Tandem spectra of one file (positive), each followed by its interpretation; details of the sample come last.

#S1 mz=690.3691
strong (>30%): 85.0285 [C4H5O2+] 119.0856 [C9H11+] 121.1010 133.1009 [C10H13+] 159.1171 [C12H15+] 173.1320 [C13H17+] 215.1793 [C16H23+] 229.1953 [C17H25+] 239.1795 [C18H23+] 257.1898 [C18H25O+]
Ion formula probably C33H56NO14+. Retention time: 9.1 min.

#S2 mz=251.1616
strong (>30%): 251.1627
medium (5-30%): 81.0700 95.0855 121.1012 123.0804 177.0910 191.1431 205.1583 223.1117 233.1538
Low-mass fragments fit 95.0855 C7H11+, 81.0700 C6H9+. Retention time: 9.1 min.

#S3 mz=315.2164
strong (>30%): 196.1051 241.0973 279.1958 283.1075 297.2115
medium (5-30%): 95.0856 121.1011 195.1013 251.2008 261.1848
Composition C17H31O5+; not identified further. Retention time: 9.1 min.

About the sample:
Source given for the study: environmental samples
Mass spectrometer: Q Exactive
Study design: An inter-laboratory comparison of LC-MS/MS analysis of a surface dissolved organic matter (DOM) sample from a pier seawater collection, extracted by solid phase extraction. The runs compare different sample amounts or elution preparations of the same DOM extract.
Material: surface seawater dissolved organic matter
Extract: solid phase extraction (PPL)
Setting: pier surface seawater
Title: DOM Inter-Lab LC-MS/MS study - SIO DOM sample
